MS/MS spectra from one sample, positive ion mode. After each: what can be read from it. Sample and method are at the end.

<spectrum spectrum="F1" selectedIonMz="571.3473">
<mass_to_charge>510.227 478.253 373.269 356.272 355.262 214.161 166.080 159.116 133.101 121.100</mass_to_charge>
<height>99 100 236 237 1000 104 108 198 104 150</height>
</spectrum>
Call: Ion formula C30H51O10+; adduct and structure open. A better scan would help confirm this. Some main peaks are unassigned, so the spectrum may be mixed. It comes off at 4.5 min.

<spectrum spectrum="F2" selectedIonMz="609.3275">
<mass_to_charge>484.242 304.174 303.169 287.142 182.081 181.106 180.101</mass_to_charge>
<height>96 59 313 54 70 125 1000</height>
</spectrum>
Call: Likely formula C33H44N4O7 ([M+H]+, ion C33H45N4O7+). Class: Tetrapyrroles and derivatives. Estimated probability 0.86. It comes off at 4.6 min.
Peak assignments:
484.242 = C26H34N3O6+
303.169 = C17H23N2O3+
287.142 = C21H19O+
182.081 = C9H12NO3+
180.101 = C10H14NO2+
Chance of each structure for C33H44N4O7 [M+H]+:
0.30 CCC1=C(C)C(Cc2[nH]c(Cc3[nH]c(CC4NC(=O)C(C)=C4CCO)c(C)c3CCC(=O)O)c(CCC(=O)O)c2C)NC1=O
0.04 CC=C1C(=O)NC(Cc2[nH]c(Cc3[nH]c(=CC4NC(=O)C(C)C4CC)c(=CO)c3CCC(=O)O)c(CCC(=O)O)c2C)C1C
0.04 CCC1C(=O)NC(Cc2[nH]c(Cc3[nH]c(C=C4NC(=O)C(C)C4CC)c(C)c3CCC(=O)O)c(CCC(=O)O)c2C)C1=CO
0.62 not listed

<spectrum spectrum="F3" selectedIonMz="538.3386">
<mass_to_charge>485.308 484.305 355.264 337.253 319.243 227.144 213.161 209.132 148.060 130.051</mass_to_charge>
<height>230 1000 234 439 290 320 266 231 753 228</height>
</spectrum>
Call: Likely formula C29H47NO8 ([M+H]+, ion C29H48NO8+). It comes off at 4.7 min.

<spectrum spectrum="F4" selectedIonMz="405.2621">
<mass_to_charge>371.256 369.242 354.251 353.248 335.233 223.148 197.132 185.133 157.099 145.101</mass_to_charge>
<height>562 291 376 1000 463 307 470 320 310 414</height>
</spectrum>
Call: Best ion formula, uncertain: C24H37O5+. It comes off at 4.8 min.

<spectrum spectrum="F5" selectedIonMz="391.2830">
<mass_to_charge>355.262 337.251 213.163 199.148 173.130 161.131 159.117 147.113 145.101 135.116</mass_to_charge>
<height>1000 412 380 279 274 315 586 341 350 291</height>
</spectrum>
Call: Best ion formula, uncertain: C24H39O4+. It comes off at 4.8 min.

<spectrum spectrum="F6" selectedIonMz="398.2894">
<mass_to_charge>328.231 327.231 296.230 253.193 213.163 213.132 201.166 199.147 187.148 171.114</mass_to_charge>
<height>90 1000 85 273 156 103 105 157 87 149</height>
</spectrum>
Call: Likely formula C22H36O5 ([M+NH4]+, ion C22H40NO5+). Estimated probability 0.79. It comes off at 4.8 min.
Peak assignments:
327.231 = C22H31O2+
213.163 = C16H21+
199.147 = C15H19+
187.148 = C14H19+
Chance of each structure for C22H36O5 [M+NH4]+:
0.20 Prostalene, CCCCCC(C)(O)C=CC1C(O)CC(O)C1CC=C=CCCC(=O)OC
0.09 CC12CCC(O)CC1CC(O)C1C3CCC(CCCC(=O)O)C3C(O)CC12
0.06 Bisnorcholic acid, CC(C(=O)O)C1CCC2C3C(O)CC4CC(O)CCC4(C)C3CC(O)C12C
0.05 CC12CCC(O)CC1CC(O)C1C2CC(O)C2(C)C(CCC(=O)O)CCC12
0.03 Dinoravicholic acid, CC(C(=O)O)C1C(O)CC2C3C(O)CC4CC(O)CCC4(C)C3CCC21C
0.57 not listed

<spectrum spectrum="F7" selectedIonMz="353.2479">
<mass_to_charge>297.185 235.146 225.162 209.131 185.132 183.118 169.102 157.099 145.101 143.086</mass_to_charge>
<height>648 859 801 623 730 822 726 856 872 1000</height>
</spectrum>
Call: Ion formula C24H33O2+; adduct and structure open. A better scan would help confirm this. It comes off at 4.9 min.

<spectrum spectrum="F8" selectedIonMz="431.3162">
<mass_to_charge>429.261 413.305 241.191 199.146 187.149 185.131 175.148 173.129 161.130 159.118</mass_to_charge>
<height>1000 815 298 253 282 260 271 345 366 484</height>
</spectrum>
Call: Ion formula C27H43O4+; adduct and structure open. A better scan would help confirm this. It comes off at 4.9 min.

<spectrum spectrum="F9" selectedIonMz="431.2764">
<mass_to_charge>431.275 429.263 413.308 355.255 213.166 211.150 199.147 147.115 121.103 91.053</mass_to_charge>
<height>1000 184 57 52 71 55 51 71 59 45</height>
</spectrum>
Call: Best ion formula, uncertain: C24H40NaO5+. It comes off at 5.0 min.

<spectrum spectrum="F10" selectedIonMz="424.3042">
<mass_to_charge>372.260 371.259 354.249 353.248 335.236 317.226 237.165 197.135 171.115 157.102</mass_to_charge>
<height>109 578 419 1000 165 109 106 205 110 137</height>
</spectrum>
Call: Ion formula C24H42NO5+; adduct and structure open. It comes off at 5.1 min.

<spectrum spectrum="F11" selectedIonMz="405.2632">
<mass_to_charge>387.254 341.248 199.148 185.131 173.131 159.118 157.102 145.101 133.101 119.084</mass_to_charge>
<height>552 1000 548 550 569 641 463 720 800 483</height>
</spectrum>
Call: Ion formula C24H37O5+; adduct and structure open. It comes off at 5.1 min.

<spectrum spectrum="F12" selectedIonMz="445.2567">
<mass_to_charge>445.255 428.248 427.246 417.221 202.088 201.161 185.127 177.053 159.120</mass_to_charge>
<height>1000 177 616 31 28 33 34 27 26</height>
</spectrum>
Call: Best ion formula, uncertain: C24H38NaO6+. Another ion of the same compound would help confirm this. Estimated probability 0.59. It comes off at 5.1 min.
Peak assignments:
445.255 = C24H38NaO6+ (precursor)
427.246 = C24H36NaO5+
177.053 = C8H10NaO3+

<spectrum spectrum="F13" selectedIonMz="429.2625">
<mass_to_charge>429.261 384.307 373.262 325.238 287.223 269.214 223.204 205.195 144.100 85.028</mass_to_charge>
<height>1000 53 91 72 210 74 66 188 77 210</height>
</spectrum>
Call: Best ion formula, uncertain: C26H37O5+. A better scan would help confirm this. It comes off at 5.2 min.

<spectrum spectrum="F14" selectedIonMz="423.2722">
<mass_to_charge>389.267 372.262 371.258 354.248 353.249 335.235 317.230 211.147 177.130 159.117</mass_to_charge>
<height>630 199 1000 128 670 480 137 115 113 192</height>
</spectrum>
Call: Likely formula C24H38O6 ([M+H]+, ion C24H39O6+). It comes off at 5.2 min.

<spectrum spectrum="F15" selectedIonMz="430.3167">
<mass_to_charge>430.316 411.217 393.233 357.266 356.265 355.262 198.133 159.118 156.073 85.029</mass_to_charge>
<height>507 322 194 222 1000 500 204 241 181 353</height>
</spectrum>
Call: Best ion formula, uncertain: C23H44NO6+. A better scan would help confirm this. It comes off at 5.2 min.

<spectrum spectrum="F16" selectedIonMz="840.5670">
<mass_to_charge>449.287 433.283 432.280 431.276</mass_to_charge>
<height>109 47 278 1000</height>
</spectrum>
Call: Ion formula C48H80NaO10+; adduct and structure open. What was isolated is the M+1 isotope of that ion. Estimated probability 0.95. It comes off at 5.2 min.

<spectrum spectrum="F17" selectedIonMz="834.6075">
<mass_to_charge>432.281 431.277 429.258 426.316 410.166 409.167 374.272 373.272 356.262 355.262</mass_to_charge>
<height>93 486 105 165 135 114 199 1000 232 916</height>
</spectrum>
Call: Best ion formula, uncertain: C48H84NO10+. Estimated probability 0.88. It comes off at 5.2 min.
Peak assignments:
429.258 = C33H33+
373.272 = C24H37O3+
355.262 = C24H35O2+

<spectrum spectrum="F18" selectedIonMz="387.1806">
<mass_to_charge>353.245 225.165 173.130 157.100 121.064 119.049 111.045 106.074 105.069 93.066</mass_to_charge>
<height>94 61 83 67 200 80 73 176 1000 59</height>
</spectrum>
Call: Likely Cc1ccc(C2OC3COC(c4ccc(C)cc4)OC3C(C(O)CO)O2)cc1 (C22H26O6, [M+H]+). Estimated probability 0.70. It comes off at 5.2 min.
Peak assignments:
157.100 = C12H13+
121.064 = C8H9O+
119.049 = C8H7O+
105.069 = C8H9+
Chance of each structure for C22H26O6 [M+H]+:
0.70 Cc1ccc(C2OC3COC(c4ccc(C)cc4)OC3C(C(O)CO)O2)cc1
0.30 not listed

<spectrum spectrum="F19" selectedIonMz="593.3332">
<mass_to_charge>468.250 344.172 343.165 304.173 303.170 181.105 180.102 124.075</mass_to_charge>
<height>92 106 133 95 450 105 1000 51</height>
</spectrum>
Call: [M+H]+ of C33H44N4O6; best candidate, uncertain: Urobilinogen, CCC1=C(C)C(Cc2[nH]c(Cc3[nH]c(CC4NC(=O)C(C)=C4CC)c(C)c3CCC(=O)O)c(CCC(=O)O)c2C)NC1=O. Class: Tetrapyrroles and derivatives. Estimated probability 0.65. It comes off at 5.3 min.
Peak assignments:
344.172 = C19H24N2O4+•
343.165 = C19H23N2O4+
303.170 = C17H23N2O3+
180.102 = C10H14NO2+
124.075 = C7H10NO+
Chance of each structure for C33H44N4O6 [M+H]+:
0.65 Urobilinogen, CCC1=C(C)C(Cc2[nH]c(Cc3[nH]c(CC4NC(=O)C(C)=C4CC)c(C)c3CCC(=O)O)c(CCC(=O)O)c2C)NC1=O
0.06 CCC1=C(C)C(Cc2[nH]c(Cc3[nH]c(CC4NC(=O)C(CC)=C4C)c(C)c3CCC(=O)O)c(CCC(=O)O)c2C)NC1=O
0.29 not listed

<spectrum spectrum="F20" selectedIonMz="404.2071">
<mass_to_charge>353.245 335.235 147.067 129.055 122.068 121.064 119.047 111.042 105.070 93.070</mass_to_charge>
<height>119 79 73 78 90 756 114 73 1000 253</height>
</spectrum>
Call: Best ion formula, uncertain: C22H30NO6+. A better scan would help confirm this. Estimated probability 0.74. It comes off at 5.3 min.
Peak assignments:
129.055 = C6H9O3+
121.064 = C8H9O+
105.070 = C8H9+
93.070 = C7H9+

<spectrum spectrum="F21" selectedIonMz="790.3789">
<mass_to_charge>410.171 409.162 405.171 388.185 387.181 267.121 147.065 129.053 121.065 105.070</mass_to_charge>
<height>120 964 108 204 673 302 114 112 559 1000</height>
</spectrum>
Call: Best ion formula, uncertain: C44H56NO12+. Another ion of the same compound would help confirm this. Estimated probability 0.76. It comes off at 5.3 min.
Peak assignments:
410.171 = C24H26O6+•
405.171 = C28H23NO2+•
387.181 = C22H27O6+
267.121 = C14H19O5+
147.065 = C6H11O4+
121.065 = C8H9O+
105.070 = C8H9+

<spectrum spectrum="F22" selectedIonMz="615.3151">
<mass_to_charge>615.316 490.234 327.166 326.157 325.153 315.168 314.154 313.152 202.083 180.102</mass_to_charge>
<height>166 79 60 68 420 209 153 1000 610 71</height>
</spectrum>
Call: Likely Urobilinogen, CCC1=C(C)C(Cc2[nH]c(Cc3[nH]c(CC4NC(=O)C(C)=C4CC)c(C)c3CCC(=O)O)c(CCC(=O)O)c2C)NC1=O (C33H44N4O6, [M+Na]+). Class: Tetrapyrroles and derivatives. Estimated probability 0.71. It comes off at 5.3 min.
Peak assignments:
615.316 = C33H44N4NaO6+ (precursor)
327.166 = C14H23N4O5+
325.153 = C17H22N2NaO3+
315.168 = C16H24N2NaO3+
313.152 = C16H22N2NaO3+
202.083 = C10H13NNaO2+
180.102 = C10H14NO2+
Chance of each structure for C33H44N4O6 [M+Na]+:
0.71 Urobilinogen, CCC1=C(C)C(Cc2[nH]c(Cc3[nH]c(CC4NC(=O)C(C)=C4CC)c(C)c3CCC(=O)O)c(CCC(=O)O)c2C)NC1=O
0.08 CCC1=C(C)C(Cc2[nH]c(Cc3[nH]c(CC4NC(=O)C(CC)=C4C)c(C)c3CCC(=O)O)c(CCC(=O)O)c2C)NC1=O
0.21 not listed

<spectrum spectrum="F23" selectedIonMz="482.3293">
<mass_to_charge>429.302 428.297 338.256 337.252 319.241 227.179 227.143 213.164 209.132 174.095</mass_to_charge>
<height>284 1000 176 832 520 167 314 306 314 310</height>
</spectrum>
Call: [M+H]+ of C27H47NO4S; best candidate, uncertain: CSCCNC(=O)CCC(C)C1CCC2C3C(O)CC4CC(O)CCC4(C)C3CC(O)C12C. Class: Steroids and steroid derivatives. Estimated probability 0.52. It comes off at 5.4 min.
Peak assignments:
428.297 = C27H42NOS+
337.252 = C24H33O+
319.241 = C24H31+
227.179 = C17H23+
227.143 = C16H19O+
213.164 = C16H21+
209.132 = C16H17+
174.095 = C8H16NOS+
Chance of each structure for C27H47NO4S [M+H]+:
0.52 CSCCNC(=O)CCC(C)C1CCC2C3C(O)CC4CC(O)CCC4(C)C3CC(O)C12C
0.09 CSCCNC(=O)CCC(C)C1CCC2C3C(O)C(O)C4CC(O)CCC4(C)C3CCC12C
0.39 not listed

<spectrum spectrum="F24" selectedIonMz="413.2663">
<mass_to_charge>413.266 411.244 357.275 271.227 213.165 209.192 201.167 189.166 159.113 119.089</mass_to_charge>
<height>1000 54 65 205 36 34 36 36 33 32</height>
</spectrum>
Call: Best ion formula, uncertain: C24H38NaO4+. Estimated probability 0.84. It comes off at 5.5 min.
Peak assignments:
413.266 = C24H38NaO4+ (precursor)
357.275 = C22H38NaO2+
271.227 = C16H31O3+
Chance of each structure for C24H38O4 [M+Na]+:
0.28 3a,7k-chenodeoxy-cholic-acid, CC(CCC(=O)O)C1CCC2C3C(=O)CC4CC(O)CCC4(C)C3CCC12C
0.12 Apocholic acid, CC(CCC(=O)O)C1CCC2=C3CCC4CC(O)CCC4(C)C3CC(O)C21C
0.03 CC(CCC(=O)O)C1CCC2C3CC(=O)C4CC(O)CCC4(C)C3CCC12C
0.57 not listed

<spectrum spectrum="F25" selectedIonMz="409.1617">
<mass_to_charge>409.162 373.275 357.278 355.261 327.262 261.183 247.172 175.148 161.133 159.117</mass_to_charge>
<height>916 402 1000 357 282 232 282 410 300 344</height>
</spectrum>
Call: Best ion formula, uncertain: C22H26NaO6+. It comes off at 5.5 min.

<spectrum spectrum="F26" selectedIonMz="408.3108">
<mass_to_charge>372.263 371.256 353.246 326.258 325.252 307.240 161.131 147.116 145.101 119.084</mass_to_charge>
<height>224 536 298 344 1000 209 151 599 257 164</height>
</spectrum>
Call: [M+NH4]+ of C24H38O4; a weak lead is 12-Ketolithocholic acid, CC(CCC(=O)O)C1CCC2C3CCC4CC(O)CCC4(C)C3CC(=O)C12C or something close to it. Class: Steroids and steroid derivatives. A better scan would help confirm this. Estimated probability 0.65. It comes off at 5.7 min.
Peak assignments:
325.252 = C23H33O+
307.240 = C23H31+
147.116 = C11H15+
145.101 = C11H13+
Chance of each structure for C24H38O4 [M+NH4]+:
0.35 12-Ketolithocholic acid, CC(CCC(=O)O)C1CCC2C3CCC4CC(O)CCC4(C)C3CC(=O)C12C
0.14 3a,7k-chenodeoxy-cholic-acid, CC(CCC(=O)O)C1CCC2C3C(=O)CC4CC(O)CCC4(C)C3CCC12C
0.08 7alpha-hydroxy-3-oxo-5beta-cholan-24-oate, CC(CCC(=O)O)C1CCC2C3C(O)CC4CC(=O)CCC4(C)C3CCC12C
0.04 CC(CCC(=O)O)C1CCC2C3CC(=O)C4CC(O)CCC4(C)C3CCC12C
0.39 not listed

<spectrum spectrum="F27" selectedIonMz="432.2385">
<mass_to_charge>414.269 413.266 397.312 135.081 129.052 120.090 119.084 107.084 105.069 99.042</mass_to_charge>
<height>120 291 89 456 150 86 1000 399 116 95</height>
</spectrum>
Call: Best ion formula, uncertain: C24H34NO6+. It comes off at 5.8 min.

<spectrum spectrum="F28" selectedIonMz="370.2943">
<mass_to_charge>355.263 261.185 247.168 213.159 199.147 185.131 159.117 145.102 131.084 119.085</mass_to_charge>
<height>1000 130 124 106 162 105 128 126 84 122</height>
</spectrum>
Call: Ion formula C21H40NO4+; adduct and structure open. A better scan would help confirm this. Some main peaks are unassigned, so the spectrum may be mixed. It comes off at 5.8 min.

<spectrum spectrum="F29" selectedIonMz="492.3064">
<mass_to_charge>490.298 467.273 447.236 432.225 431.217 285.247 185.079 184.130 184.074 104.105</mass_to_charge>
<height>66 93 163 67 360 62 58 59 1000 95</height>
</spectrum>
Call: Probably LPC 16:2, C24H46NO7P, as [M+H]+. A better scan would help confirm this. Estimated probability 0.75. It comes off at 5.9 min.
Peak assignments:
184.074 = C5H15NO4P+

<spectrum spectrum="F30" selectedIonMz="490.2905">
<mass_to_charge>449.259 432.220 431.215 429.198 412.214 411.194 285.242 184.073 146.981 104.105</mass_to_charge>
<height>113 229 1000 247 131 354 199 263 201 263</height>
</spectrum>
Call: Probably LPC 14:0, C22H46NO7P, as [M+Na]+. It comes off at 5.9 min.

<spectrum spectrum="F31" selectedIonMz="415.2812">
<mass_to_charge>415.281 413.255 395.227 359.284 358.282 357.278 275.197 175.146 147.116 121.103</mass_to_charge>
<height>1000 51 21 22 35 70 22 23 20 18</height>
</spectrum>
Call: Ion formula C24H40NaO4+; adduct and structure open. Possibly formed in the source. It comes off at 5.9 min.

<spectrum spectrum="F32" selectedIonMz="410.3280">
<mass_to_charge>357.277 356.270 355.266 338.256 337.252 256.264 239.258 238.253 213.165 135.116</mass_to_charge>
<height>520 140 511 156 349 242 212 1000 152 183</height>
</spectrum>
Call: Ion formula C24H44NO4+; adduct and structure open. A better scan would help confirm this. It comes off at 6.0 min.

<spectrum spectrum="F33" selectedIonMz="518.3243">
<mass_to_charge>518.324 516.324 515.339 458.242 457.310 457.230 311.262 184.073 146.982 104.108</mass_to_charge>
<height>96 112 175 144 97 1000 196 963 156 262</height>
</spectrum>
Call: Best ion formula, uncertain: C26H49NO7P+. It comes off at 6.1 min.

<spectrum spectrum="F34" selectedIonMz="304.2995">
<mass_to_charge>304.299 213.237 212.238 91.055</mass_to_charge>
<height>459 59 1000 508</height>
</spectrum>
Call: Likely Benzododecinium, CCCCCCCCCCCC[N+](C)(C)Cc1ccccc1 or a close isomer (C21H38N, [M]+). Class: Benzene and substituted derivatives. A better scan would help confirm this. Estimated probability 0.90. It comes off at 6.2 min.
Peak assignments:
304.299 = C21H38N+ (precursor)
212.238 = C14H30N+
Chance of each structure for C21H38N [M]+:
0.90 Benzododecinium, CCCCCCCCCCCC[N+](C)(C)Cc1ccccc1
0.10 not listed

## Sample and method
Source: Mus musculus
Instrument: impact
Study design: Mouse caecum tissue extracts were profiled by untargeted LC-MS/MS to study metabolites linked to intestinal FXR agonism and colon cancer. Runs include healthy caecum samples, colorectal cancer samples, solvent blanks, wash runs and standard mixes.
This injection: extract: methanol-water (1:1); health: healthy; method: C18 RP-UHPLC, Bruker Maxis Impact, positive ESI; material: caecum tissue
Dataset: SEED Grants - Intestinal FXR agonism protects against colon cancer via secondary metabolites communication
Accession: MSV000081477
